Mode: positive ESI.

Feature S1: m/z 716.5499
(311.2945,100) "C20H39O2+"
(133.0859,34) "C6H13O3+"
(312.2976,25)
(89.0594,25) "C4H9O2+"
(177.1117,20) "C8H17O4+"
(221.1383,15) "C10H21O5+"
(227.1302,13) "C15H17NO+•"
(353.2675,12) "C21H37O4+"
(117.0890,10)
(285.2806,10) "C18H37O2+"
Result: Tentative composition C36H78NO12+. Confidence 0.56. tR 7.1 min.

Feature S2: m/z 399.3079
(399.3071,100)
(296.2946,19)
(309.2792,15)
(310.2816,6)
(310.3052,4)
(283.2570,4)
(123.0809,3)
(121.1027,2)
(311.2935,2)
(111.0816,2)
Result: Fragments with one fitting formula: 123.0809 C8H11O+. tR 6.8 min.

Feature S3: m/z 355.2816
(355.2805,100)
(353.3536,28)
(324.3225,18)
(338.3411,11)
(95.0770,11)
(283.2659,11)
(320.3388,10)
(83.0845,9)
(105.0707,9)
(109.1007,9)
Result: Fragments with one fitting formula: 109.1007 C8H13+, 105.0707 C8H9+. tR 6.7 min.

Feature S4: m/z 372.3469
(283.2633,100) "C18H35O2+ (C4H11NO lost)"
(284.2671,28)
(268.2620,27) "C17H34NO+ (C5H12O2 lost)"
(310.3119,18) "C20H40NO+ (C2H6O2 lost)"
(372.3511,17) "C22H46NO3+ precursor"
(282.2793,15) "C18H36NO+ (C4H10O2 lost)"
(95.0849,15) "C7H11+"
(116.0718,12)
(269.2628,10)
(213.1110,8)
Result: Tentative composition C22H46NO3+. Confidence 0.88. tR 6.4 min.

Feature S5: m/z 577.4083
(397.3462,100) "C28H45O+ (C6H12O6 lost)"
(398.3502,38)
(283.2626,13) "C18H35O2+"
(415.3585,4) "C28H47O2+ (C6H10O5 lost)"
(575.3571,4)
(575.3975,4)
(135.1162,4)
(284.2657,4)
(89.0604,4)
(106.0518,4)
Result: Tentative composition C34H57O7+. Confidence 0.55. tR 6.9 min.
Candidates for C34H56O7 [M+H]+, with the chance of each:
CC1CCC2(CC3CC4C5CCC6CC(OC7OC(CO)C(O)C(O)C7O)CCC6(C)C5CCC4(C)C3C2C)OC1 (0.13)
CC(C)C(C)CCC(C)C1CCC2C3CC=C4CC(OC5OC(CO)C(O)C(O)C5O)CCC4(C)C3C(=O)CC12C (0.06)
not listed (0.81)

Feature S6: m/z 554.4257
(255.2310,100) "C16H31O2+"
(471.3659,22) "C27H51O6+ (CH9NO3 lost)"
(256.2310,21)
(472.3582,12)
(195.1424,11)
(480.2302,11)
(313.1980,10)
(451.1992,10)
(171.0984,10)
(202.1336,10)
Result: [M+NH4]+ of C28H56O9; a weak lead is CCCCCCCCCCCCCC(=O)OCCOCCOCCOCCOCCOCCOCCO or something close to it. A better scan would help confirm this. Confidence 0.70. tR 6.9 min.
Candidates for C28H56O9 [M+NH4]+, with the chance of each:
CCCCCCCCCCCCCC(=O)OCCOCCOCCOCCOCCOCCOCCO (0.70)
not listed (0.30)

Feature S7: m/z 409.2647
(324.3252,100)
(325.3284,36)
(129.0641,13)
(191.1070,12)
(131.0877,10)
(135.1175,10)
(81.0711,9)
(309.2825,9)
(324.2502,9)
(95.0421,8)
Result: Fragments with one fitting formula: 135.1175 C10H15+. tR 6.7 min.

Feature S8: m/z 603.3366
(227.1278,100) "C12H19O4+"
(189.1119,44) "C9H17O4+"
(415.2358,34)
(397.2222,32) "C21H33O7+"
(398.2241,21)
(153.0907,20) "C9H13O2+"
(171.1018,19) "C9H15O3+"
(125.0949,17)
(567.3194,16) "C30H47O10+ (2 H2O lost)"
(601.3733,16)
Result: Tentative composition C30H51O12+. A better scan would help confirm this. Confidence 0.77. tR 5.4 min.

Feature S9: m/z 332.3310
(119.0856,100) "C9H11+"
(212.2400,11)
(212.2157,10)
(91.0494,9)
(120.0874,8)
(117.0686,8)
(214.2463,8)
(213.2563,7)
(91.0164,7)
(245.0782,6)
Result: Tentative composition C23H42N+. A better scan would help confirm this. Confidence 0.79. tR 6.2 min.

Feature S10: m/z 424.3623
(324.3269,100) "C21H42NO+ (CH8O5 lost)"
(309.2792,93) "C20H37O2+ (C2H13NO4 lost)"
(322.3112,36) "C21H40NO+ (CH10O5 lost)"
(323.3108,19)
(177.1120,18)
(133.0883,17)
(325.3399,11)
(195.1202,10)
(97.1015,9) "C7H13+"
(239.1499,9) "C10H23O6+ (C12H27N lost)"
Result: Tentative composition C22H50NO6+. Confidence 0.59. tR 6.6 min.

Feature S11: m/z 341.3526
(296.2954,100) "C19H38NO+ (C2H7N lost)"
(297.2980,26)
(255.2310,14)
(341.3502,11) "C21H45N2O+ precursor"
(239.2354,9)
(298.2967,9)
(282.2790,8) "C18H36NO+ (C3H9N lost)"
(78.0042,5)
(123.1143,5)
(109.0331,5)
Result: C21H45N2O+; most likely C21H44N2O as [M+H]+. No structure assigned. A better scan would help confirm this. Confidence 0.91. tR 5.9 min.
Candidates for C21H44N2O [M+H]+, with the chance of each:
N-[3-(dimethylamino)propyl]hexadecanamide, CCCCCCCCCCCCCCCC(=O)NCCCN(C)C (0.40)
N-[2-(dimethylamino)ethyl]heptadecanamide, CCCCCCCCCCCCCCCCC(=O)NCCN(C)C (0.05)
not listed (0.55)

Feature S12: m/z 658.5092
(133.0859,100) "C6H13O3+"
(283.2637,75) "C18H35O2+"
(89.0591,45) "C4H9O2+"
(177.1106,39)
(271.2597,21)
(227.1250,21)
(459.2812,19) "C20H43O11+ (C13H29N lost)"
(283.1754,18) "C12H27O7+"
(311.2585,18) "C19H35O3+"
(284.2680,17)
Result: [M+NH4]+ of C33H68O11; a weak lead is C13-Alcohol-10-ethoxylate, CCCCCCCCCCCCCOCCOCCOCCOCCOCCOCCOCCOCCOCCOCCO or something close to it. Class: Organooxygen compounds. Confidence 0.50. tR 6.8 min.
Candidates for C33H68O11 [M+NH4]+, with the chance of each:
C13-Alcohol-10-ethoxylate, CCCCCCCCCCCCCOCCOCCOCCOCCOCCOCCOCCOCCOCCOCCO (0.36)
CC(C)CCCCCCCCCCOCCOCCOCCOCCOCCOCCOCCOCCOCCOCCO (0.05)
CCCCCCCCCCCC(C)OCCOCCOCCOCCOCCOCCOCCOCCOCCOCCO (0.04)
not listed (0.55)

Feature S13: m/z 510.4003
(255.2320,100) "C16H31O2+"
(256.2354,36)
(337.2706,14)
(121.1045,13)
(427.3284,13)
(109.1350,11)
(189.1140,11) "C12H15NO+•"
(89.0570,9)
(105.0690,9) "C8H9+"
(161.1255,8)
Result: Tentative composition C26H56NO8+. The call may need more than this one scan. Confidence 0.66. tR 6.9 min.

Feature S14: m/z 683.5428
(353.2662,100) "C19H38NaO4+"
(354.2693,24)
(681.4349,11)
(603.4449,10)
(133.0881,9)
(311.2939,8) "C20H39O2+"
(350.2744,7)
(605.4454,7)
(165.0905,6) "C10H13O2+"
(312.2989,6)
Result: Ion formula C38H76NaO8+; adduct and structure open. A better scan would help confirm this. Confidence 0.96. tR 7.1 min.

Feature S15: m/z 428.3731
(309.2785,100) "C20H37O2+ (C5H13NO2 lost)"
(310.2817,21)
(324.3250,18) "C21H42NO+ (C4H8O3 lost)"
(428.3717,7) "C25H50NO4+ precursor"
(325.3274,7)
(323.3108,4)
(311.2830,4)
(322.3121,4)
Result: Ion formula C25H50NO4+; adduct and structure open. A better scan would help confirm this. Confidence 0.92. tR 6.3 min.

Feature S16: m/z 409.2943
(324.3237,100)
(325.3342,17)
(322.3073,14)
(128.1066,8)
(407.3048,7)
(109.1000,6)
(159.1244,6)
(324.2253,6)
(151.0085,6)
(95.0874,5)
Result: Tentative composition C24H41O5+. A better scan would help confirm this. Some main peaks are unassigned, so the spectrum may be mixed. tR 6.6 min.

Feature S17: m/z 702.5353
(133.0861,100) "C6H13O3+"
(177.1117,68) "C8H17O4+"
(89.0584,49)
(183.2103,35) "C13H27+"
(221.1397,25) "C10H21O5+"
(702.5331,23) "C35H76NO12+ precursor"
(109.0998,20)
(685.5093,19) "C35H73O12+ (NH3 lost)"
(227.1293,19) "C12H19O4+"
(283.2609,19)
Result: C35H76NO12+; most likely C35H72O12 as [M+NH4]+. No structure assigned. Confidence 0.74. tR 6.7 min.
Candidates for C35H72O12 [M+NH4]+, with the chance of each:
CCCCCCCCCCCCCOCCOCCOCCOCCOCCOCCOCCOCCOCCOCCOCCO (0.42)
CC(C)CCCCCCCCCCOCCOCCOCCOCCOCCOCCOCCOCCOCCOCCOCCO (0.05)
not listed (0.53)

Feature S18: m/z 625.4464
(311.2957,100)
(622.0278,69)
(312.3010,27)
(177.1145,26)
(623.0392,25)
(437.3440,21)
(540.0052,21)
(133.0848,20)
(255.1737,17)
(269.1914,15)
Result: No annotation. tR 7.1 min.

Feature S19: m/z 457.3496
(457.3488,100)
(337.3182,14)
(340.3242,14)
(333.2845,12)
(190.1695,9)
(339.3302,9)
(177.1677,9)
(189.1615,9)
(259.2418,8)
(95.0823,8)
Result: Tentative composition C24H50NaO6+. Another ion of the same compound would help confirm this. tR 7.3 min.

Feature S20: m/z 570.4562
(133.0855,100) "C6H13O3+"
(177.1124,51) "C8H17O4+"
(89.0588,44) "C4H9O2+"
(371.2249,41)
(553.4327,28) "C29H61O9+ (NH3 lost)"
(117.0935,23)
(554.4326,22)
(221.1370,20)
(239.1521,19) "C13H21NO3+•"
(327.1997,16) "C14H31O8+"
Result: Tentative composition C29H64NO9+. Confidence 0.58. tR 6.8 min.
Candidates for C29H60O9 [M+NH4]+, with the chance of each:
CCCCCCCCCCCCCOCCOCCOCCOCCOCCOCCOCCOCCO (0.14)
CC(C)CCCCCCCCCCOCCOCCOCCOCCOCCOCCOCCOCCO (0.04)
not listed (0.82)

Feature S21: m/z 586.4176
(199.1688,100) "C12H23O2+"
(227.1277,35) "C12H19O4+"
(125.0969,31) "C8H13O+"
(200.1733,24)
(397.2258,21)
(189.1146,21) "C12H15NO+•"
(399.2358,19)
(228.1263,16)
(126.0993,14)
(569.3383,13)
Result: Ion formula C28H60NO11+; adduct and structure open. A better scan would help confirm this. Confidence 0.91. tR 5.6 min.

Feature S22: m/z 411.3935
(324.3269,100) "C21H42NO+ (C4H9NO lost)"
(411.3925,28) "C25H51N2O2+ precursor"
(325.3296,15)
(322.3134,12)
(409.3722,9)
(323.3141,7)
(128.1074,5) "C7H14NO+"
(131.0874,5)
(281.2393,5)
(190.0956,4)
Result: Tentative composition C25H51N2O2+. Class: Fatty Acyls. Confidence 0.58. tR 6.4 min.
Candidates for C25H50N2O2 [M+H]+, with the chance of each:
16-methyl-N-(3-morpholin-4-ylpropyl)heptadecanamide, CC(C)CCCCCCCCCCCCCCC(=O)NCCCN1CCOCC1 (0.36)
N-(3-morpholin-4-ylpropyl)octadecanamide, CCCCCCCCCCCCCCCCCC(=O)NCCCN1CCOCC1 (0.16)
not listed (0.48)

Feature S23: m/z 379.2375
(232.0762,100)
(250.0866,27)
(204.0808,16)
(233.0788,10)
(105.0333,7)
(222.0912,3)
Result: Tentatively Octocrylene, CCCCC(CC)COC(=O)C(C#N)=C(c1ccccc1)c1ccccc1 (C24H27NO2, [M+NH4]+). Some main peaks are unassigned, so the spectrum may be mixed. tR 7.2 min.

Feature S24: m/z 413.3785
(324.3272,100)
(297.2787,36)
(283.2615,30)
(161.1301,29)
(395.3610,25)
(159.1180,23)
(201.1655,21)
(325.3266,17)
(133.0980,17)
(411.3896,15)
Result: Tentative composition C29H49O+. Some main peaks are unassigned, so the spectrum may be mixed. tR 6.8 min.

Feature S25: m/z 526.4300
(133.0863,100)
(177.1127,62)
(89.0591,47)
(327.2007,46) "C14H31O8+ (C13H29N lost)"
(509.4028,36) "C27H57O8+ (NH3 lost)"
(221.1383,20)
(117.0917,17) "C6H13O2+"
(239.1464,17)
(183.2120,16) "C13H27+"
(510.4113,14)
Result: Tentative composition C27H60NO8+. Confidence 0.56. tR 6.7 min.

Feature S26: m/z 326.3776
(326.3770,100) "C22H48N+ precursor"
(186.2205,35) "C12H28N+ (C10H20 lost)"
(184.2053,11) "C12H26N+ (C10H22 lost)"
(187.2241,8)
(324.3165,8)
(112.0731,6)
(241.1625,5)
(187.1714,4)
(194.0335,4)
(109.1119,4)
Result: [M]+ of C22H48N; a weak lead is Didecyl-dimethylammonium, CCCCCCCCCC[N+](C)(C)CCCCCCCCCC or something close to it. Confidence 0.56. tR 7.0 min.
Candidates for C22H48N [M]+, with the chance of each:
Didecyl-dimethylammonium, CCCCCCCCCC[N+](C)(C)CCCCCCCCCC (0.56)
decyl-dimethyl-(8-methylnonyl)azanium, CCCCCCCCCC[N+](C)(C)CCCCCCCC(C)C (0.04)
not listed (0.40)

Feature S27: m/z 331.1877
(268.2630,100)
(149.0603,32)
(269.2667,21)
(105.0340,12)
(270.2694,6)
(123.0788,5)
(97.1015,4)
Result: Tentative composition C18H28NaO4+. A better scan would help confirm this. Some main peaks are unassigned, so the spectrum may be mixed. tR 5.3 min.

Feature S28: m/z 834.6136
(133.0855,100) "C6H13O3+"
(834.6121,71) "C41H88NO15+ precursor"
(177.1119,65) "C8H17O4+"
(89.0600,42) "C4H9O2+"
(221.1374,30) "C10H21O5+"
(817.5834,25) "C41H85O15+ (NH3 lost)"
(309.1872,21)
(819.6066,17)
(183.2088,16)
(818.5849,16) "C40H84NO15+ (CH4 lost)"
Result: Tentative composition C41H88NO15+. Class: Organooxygen compounds. Confidence 0.58. tR 6.6 min.
Candidates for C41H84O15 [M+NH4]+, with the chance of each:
CCCCCCCCCCCCCOCCOCCOCCOCCOCCOCCOCCOCCOCCOCCOCCOCCOCCOCCO (0.32)
not listed (0.68)

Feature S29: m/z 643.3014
(333.1466,100)
(311.2915,58)
(107.0848,15) "C8H11+"
(177.1097,14)
(171.1373,14) "C10H19O2+"
(334.1460,14)
(133.0860,13)
(312.2960,12)
(429.2604,11)
(167.1078,11) "C10H15O2+"
Result: Ion formula C40H44NaO6+; adduct and structure open. A better scan would help confirm this. Confidence 0.98. tR 7.1 min.

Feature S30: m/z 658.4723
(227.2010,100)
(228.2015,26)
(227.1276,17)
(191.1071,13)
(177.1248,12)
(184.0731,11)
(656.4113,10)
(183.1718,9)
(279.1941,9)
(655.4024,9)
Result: Unassigned. tR 6.3 min.

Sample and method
Organism or sample type: Homo sapiens
Mass spectrometer: maXis
Treatment: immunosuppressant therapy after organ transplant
Time: lab visit
Clinical group: transplant recipients, chronic illness
Material: hand skin swab
Side: Left
Method: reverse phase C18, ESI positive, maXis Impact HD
Extract: methanol 100%
Project: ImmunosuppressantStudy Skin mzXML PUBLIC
